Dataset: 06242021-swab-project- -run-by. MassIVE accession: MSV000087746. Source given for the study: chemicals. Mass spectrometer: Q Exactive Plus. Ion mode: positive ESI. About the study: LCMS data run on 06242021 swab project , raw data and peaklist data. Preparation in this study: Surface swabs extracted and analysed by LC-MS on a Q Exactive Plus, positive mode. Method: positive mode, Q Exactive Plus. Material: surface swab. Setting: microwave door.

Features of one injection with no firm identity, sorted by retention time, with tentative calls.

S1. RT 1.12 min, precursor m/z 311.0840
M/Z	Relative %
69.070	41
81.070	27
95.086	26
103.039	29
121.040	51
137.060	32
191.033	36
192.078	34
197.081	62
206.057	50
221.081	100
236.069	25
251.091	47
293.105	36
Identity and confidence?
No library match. No confident formula. By mass alone: 103.039 C4H7O3+, 95.086 C7H11+, 81.070 C6H9+, 69.070 C5H9+.

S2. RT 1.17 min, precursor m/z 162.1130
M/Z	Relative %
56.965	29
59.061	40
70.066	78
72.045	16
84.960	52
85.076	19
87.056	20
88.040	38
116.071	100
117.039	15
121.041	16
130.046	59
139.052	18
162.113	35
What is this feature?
The ion is C7H16NO3+.

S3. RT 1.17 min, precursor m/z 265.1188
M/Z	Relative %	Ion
57.071	73	C4H9+
69.070	75	C5H9+
81.070	77	C6H9+
91.055	74	C7H7+
93.070	93	C7H9+
95.050	87	C6H7O+
95.086	69	C7H11+
99.045	77	C5H7O2+
105.070	78	C8H9+
109.065	92	C7H9O+
119.086	95	C9H11+
135.081	86	C9H11O+
161.096	68	C11H13O+
247.132	100
Which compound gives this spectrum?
Tentative composition C13H17N2O4+. The call may need more than this one scan.

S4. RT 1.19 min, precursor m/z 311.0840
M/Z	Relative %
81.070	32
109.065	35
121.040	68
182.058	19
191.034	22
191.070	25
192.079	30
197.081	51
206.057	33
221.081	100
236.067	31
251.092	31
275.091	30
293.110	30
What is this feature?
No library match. No confident formula. By mass alone: 109.065 C7H9O+, 81.070 C6H9+.

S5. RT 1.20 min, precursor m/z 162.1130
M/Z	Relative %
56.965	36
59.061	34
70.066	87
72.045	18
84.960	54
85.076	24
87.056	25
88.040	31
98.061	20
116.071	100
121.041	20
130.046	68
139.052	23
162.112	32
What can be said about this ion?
The ion is C7H16NO3+.

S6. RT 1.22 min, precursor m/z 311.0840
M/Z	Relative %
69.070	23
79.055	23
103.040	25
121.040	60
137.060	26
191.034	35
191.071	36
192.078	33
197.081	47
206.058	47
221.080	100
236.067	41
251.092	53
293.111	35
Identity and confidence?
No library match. No confident formula. By mass alone: 79.055 C6H7+.

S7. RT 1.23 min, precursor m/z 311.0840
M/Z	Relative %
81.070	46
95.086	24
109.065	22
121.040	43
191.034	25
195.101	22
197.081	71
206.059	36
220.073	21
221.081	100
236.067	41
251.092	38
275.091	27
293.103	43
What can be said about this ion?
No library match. No confident formula. By mass alone: 109.065 C7H9O+, 95.086 C7H11+.

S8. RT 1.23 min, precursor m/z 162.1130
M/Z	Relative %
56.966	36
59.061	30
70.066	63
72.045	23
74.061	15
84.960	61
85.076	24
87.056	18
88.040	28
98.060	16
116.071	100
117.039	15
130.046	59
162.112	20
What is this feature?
The ion is C7H16NO3+.

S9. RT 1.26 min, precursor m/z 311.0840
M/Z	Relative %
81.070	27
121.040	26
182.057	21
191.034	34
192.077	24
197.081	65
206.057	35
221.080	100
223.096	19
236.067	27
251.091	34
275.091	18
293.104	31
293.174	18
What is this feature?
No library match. No confident formula. By mass alone: 81.070 C6H9+.

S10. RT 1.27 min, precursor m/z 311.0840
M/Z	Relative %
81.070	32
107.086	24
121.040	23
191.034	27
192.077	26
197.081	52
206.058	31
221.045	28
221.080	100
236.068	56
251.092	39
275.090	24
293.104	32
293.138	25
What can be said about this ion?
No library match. No confident formula. By mass alone: 107.086 C8H11+, 81.070 C6H9+.

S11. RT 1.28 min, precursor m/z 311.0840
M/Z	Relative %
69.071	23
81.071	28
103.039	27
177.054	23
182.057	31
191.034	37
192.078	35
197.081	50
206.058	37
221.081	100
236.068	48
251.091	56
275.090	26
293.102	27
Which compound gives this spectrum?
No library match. No confident formula. By mass alone: 103.039 C4H7O3+.

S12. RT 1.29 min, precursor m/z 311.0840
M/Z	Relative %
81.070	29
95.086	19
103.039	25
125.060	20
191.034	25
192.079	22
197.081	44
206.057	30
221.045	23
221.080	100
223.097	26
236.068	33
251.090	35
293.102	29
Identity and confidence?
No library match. No confident formula. By mass alone: 125.060 C7H9O2+, 103.039 C4H7O3+, 81.070 C6H9+.

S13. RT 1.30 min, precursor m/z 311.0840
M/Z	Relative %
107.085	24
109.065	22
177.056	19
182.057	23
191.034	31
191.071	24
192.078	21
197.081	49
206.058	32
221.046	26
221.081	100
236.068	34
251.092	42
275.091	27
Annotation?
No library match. No confident formula. By mass alone: 109.065 C7H9O+, 107.085 C8H11+.

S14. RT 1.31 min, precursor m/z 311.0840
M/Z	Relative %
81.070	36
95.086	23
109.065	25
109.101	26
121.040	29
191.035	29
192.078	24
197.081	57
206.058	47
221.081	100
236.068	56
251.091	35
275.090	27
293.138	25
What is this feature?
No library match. No confident formula. By mass alone: 109.101 C8H13+, 109.065 C7H9O+, 95.086 C7H11+, 81.070 C6H9+.

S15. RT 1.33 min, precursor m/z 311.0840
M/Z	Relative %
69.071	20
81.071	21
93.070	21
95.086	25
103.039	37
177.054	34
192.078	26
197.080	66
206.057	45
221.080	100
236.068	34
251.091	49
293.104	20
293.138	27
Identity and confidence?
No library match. No confident formula. By mass alone: 103.039 C4H7O3+, 95.086 C7H11+, 93.070 C7H9+.

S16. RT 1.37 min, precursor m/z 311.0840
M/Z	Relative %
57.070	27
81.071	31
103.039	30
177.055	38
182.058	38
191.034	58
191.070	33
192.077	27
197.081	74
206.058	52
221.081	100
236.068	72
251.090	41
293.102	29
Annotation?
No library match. No confident formula. By mass alone: 103.039 C4H7O3+.

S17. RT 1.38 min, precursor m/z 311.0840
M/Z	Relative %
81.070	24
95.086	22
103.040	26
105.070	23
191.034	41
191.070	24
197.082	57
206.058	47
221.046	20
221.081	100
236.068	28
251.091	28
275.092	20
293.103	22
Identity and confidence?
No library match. No confident formula. By mass alone: 105.070 C8H9+, 95.086 C7H11+, 81.070 C6H9+.

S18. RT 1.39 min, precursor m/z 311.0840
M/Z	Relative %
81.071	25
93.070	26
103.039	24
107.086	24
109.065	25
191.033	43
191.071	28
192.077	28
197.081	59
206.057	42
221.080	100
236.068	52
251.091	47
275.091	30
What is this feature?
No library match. No confident formula. By mass alone: 109.065 C7H9O+, 107.086 C8H11+, 103.039 C4H7O3+, 93.070 C7H9+.

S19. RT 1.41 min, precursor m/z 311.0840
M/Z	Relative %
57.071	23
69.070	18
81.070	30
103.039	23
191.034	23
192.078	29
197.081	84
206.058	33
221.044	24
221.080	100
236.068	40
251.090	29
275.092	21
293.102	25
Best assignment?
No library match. No confident formula. By mass alone: 103.039 C4H7O3+, 81.070 C6H9+.

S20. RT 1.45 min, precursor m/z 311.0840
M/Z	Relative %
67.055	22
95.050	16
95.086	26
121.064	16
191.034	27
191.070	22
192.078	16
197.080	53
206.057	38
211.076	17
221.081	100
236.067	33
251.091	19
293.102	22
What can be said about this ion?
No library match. No confident formula.

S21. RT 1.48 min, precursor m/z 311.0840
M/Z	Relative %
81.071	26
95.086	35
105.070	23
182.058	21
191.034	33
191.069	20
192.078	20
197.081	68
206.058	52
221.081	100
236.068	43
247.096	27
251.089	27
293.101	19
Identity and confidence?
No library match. No confident formula. By mass alone: 105.070 C8H9+, 95.086 C7H11+.

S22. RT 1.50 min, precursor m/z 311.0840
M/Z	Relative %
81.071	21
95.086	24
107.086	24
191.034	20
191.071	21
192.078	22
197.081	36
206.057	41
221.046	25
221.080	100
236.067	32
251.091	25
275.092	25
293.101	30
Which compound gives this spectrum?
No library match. No confident formula. By mass alone: 107.086 C8H11+, 95.086 C7H11+.

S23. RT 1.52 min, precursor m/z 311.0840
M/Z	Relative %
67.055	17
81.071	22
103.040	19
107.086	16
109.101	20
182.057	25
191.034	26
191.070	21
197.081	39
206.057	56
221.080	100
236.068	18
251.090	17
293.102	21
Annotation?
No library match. No confident formula. By mass alone: 109.101 C8H13+, 107.086 C8H11+.

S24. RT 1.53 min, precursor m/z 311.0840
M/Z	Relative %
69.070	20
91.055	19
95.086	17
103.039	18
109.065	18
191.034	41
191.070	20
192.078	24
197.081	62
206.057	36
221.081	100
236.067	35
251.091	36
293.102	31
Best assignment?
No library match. No confident formula. By mass alone: 109.065 C7H9O+, 103.039 C4H7O3+, 95.086 C7H11+, 91.055 C7H7+.

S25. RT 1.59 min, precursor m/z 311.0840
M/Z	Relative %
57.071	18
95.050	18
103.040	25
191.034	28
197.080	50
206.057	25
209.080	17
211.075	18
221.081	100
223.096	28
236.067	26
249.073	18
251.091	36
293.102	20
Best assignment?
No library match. No confident formula.

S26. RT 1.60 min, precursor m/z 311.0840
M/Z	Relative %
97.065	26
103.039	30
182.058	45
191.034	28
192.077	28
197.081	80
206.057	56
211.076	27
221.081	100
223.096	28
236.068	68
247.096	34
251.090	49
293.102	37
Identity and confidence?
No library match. No confident formula. By mass alone: 103.039 C4H7O3+, 97.065 C6H9O+.

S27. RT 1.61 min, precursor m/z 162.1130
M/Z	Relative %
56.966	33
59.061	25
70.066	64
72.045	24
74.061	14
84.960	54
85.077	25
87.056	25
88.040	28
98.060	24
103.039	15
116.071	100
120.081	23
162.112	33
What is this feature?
The ion is C7H16NO3+.

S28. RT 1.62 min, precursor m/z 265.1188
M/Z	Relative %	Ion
67.055	56	C5H7+
81.070	51	C6H9+
93.070	87	C7H9+
95.050	59	C6H7O+
95.086	78	C7H11+
99.045	100	C5H7O2+
105.070	57	C8H9+
109.065	56	C7H9O+
121.065	65	C8H9O+
149.096	55	C10H13O+
161.096	54	C11H13O+
205.123	57
207.101	48	C12H15O3+ (loss of CH2N2O)
247.133	92
Annotation?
Tentative composition C13H17N2O4+. The call may need more than this one scan.

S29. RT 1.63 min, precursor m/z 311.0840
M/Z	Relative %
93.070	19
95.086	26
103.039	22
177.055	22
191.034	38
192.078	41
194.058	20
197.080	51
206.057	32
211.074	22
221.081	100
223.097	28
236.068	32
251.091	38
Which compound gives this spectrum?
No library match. No confident formula. By mass alone: 103.039 C4H7O3+, 95.086 C7H11+.
